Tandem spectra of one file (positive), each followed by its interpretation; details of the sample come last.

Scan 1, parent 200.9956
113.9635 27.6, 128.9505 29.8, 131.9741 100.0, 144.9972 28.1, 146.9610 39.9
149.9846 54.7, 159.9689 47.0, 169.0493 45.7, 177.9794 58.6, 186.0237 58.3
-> Reads as iron adduct ion (FeC5H9N2O3+). Estimated probability 0.91. It comes off at 0.3 min.

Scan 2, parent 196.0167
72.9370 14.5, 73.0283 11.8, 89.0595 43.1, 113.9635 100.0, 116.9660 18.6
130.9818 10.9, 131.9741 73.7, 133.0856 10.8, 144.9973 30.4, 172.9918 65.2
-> Likely metal adduct ion. Estimated probability 0.68. It comes off at 0.3 min.

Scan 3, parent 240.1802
73.0284 14.8 C3H5O2+ (C7H21NO3 lost), 89.0596 100.0 C4H9O2+ (C6H17NO3 lost), 99.0441 16.5 C5H7O2+ (C5H19NO3 lost), 133.0857 44.4, 144.9971 27.1
171.0128 20.4, 181.0495 23.3, 184.9695 24.3, 195.1224 54.8 C8H19O5+ (C2H7N lost), 198.9847 32.4
-> Ion C10H26NO5+, likely [M+NH4]+ of C10H22O5; structure open. A better scan would help confirm this. Estimated probability 0.72. It comes off at 0.3 min.
Candidates for C10H22O5 [M+NH4]+, with the chance of each: 3,6,9,12-Tetraoxatetradecan-1-ol, CCOCCOCCOCCOCCO 15%; other 85%

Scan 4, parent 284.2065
57.0701 14.1 C4H9+, 73.0283 12.6 C3H5O2+, 89.0596 100.0 C4H9O2+ (C8H21NO4 lost), 95.0855 14.1 C7H11+ (C5H19NO6 lost), 99.0440 13.2 C5H7O2+ (C7H23NO4 lost)
133.0858 44.4 C6H13O3+ (C6H17NO3 lost), 225.0909 15.2, 239.1486 38.0 C10H23O6+ (C2H7N lost), 253.0850 46.5, 260.9000 7.5
-> Ion C12H30NO6+, likely [M+NH4]+ of C12H26O6; structure open. Estimated probability 0.73. It comes off at 0.4 min.

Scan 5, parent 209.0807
55.0181 60.9 C3H3O+ (C8H10O3 lost), 84.9596 85.5, 121.0646 31.6 C8H9O+ (C3H4O3 lost), 143.9966 52.3, 149.0594 42.4 C9H9O2+ (C2H4O2 lost)
177.0543 100.0 C10H9O3+ (CH4O lost), 185.0417 35.1, 186.9647 48.2, 191.0700 41.4 C11H11O3+ (H2O lost), 209.0800 85.4 C11H13O4+ precursor
-> [M+H]+ of C11H12O4; probably Sinapaldehyde, COc1cc(C=CC=O)cc(OC)c1O or a near isomer. A better scan would help confirm this. Estimated probability 0.77. It comes off at 0.4 min.
Candidates for C11H12O4 [M+H]+, with the chance of each: Sinapaldehyde, COc1cc(C=CC=O)cc(OC)c1O 44%; other 56%

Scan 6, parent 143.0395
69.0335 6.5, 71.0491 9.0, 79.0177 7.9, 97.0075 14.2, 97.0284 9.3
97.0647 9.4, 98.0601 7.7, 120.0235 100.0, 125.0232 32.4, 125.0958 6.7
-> Fragments with one fitting formula: 98.0601 C5H8NO+, 97.0647 C6H9O+, 71.0491 C4H7O+, 69.0335 C4H5O+. Formula: undetermined. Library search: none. It comes off at 0.4 min.

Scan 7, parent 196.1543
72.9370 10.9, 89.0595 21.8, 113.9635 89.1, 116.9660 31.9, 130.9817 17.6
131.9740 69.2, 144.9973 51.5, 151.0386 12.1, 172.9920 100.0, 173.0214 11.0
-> Ion C8H22NO4+, likely [M+NH4]+ of C8H18O4; structure open. Some main peaks are unassigned, so the spectrum may be mixed. It comes off at 0.5 min.

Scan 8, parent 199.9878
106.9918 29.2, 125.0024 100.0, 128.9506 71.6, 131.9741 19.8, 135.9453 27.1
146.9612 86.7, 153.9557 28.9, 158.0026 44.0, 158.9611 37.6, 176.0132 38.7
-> Reads as iron adduct ion (FeC5H8N2O3+). Estimated probability 0.95. It comes off at 0.5 min.

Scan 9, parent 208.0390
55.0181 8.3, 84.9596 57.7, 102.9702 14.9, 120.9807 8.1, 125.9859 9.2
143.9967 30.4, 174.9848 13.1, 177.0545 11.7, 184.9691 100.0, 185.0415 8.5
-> Reads as calcium adduct ion (CaC7H10N3O2+). A better scan would help confirm this. Estimated probability 0.79. It comes off at 0.5 min.

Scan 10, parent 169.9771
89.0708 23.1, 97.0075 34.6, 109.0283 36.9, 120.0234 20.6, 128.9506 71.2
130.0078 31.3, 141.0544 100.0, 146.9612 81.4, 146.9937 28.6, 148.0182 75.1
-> Reads as iron adduct ion (FeC4H6N2O2+). A better scan would help confirm this. Estimated probability 0.93. It comes off at 0.5 min.

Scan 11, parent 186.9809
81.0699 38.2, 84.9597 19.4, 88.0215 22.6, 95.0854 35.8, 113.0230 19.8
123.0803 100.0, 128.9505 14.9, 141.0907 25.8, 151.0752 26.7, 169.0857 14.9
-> Likely inorganic or metal-containing ion. A better scan would help confirm this. Estimated probability 0.78. It comes off at 0.5 min.

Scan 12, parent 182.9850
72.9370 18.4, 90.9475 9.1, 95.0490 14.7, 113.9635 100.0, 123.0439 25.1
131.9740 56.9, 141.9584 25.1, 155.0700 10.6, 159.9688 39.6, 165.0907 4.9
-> Reads as iron adduct ion (FeC5H7N2O2+). Estimated probability 0.88. It comes off at 0.5 min.

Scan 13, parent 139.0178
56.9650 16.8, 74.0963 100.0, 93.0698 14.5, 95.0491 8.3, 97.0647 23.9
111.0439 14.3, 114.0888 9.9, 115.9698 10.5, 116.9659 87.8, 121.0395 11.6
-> Formula: undetermined. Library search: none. It comes off at 0.6 min.

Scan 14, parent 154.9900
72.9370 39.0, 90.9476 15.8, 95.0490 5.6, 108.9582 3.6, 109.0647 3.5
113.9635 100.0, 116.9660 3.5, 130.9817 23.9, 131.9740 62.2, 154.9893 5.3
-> Likely inorganic or metal-containing ion. Estimated probability 0.80. It comes off at 0.6 min.

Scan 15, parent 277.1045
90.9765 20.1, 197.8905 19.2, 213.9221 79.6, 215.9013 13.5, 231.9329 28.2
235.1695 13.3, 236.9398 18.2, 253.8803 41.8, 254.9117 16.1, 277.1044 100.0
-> Formula: undetermined. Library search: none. It comes off at 0.6 min.

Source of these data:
Mass spectrometer: Q Exactive
Sample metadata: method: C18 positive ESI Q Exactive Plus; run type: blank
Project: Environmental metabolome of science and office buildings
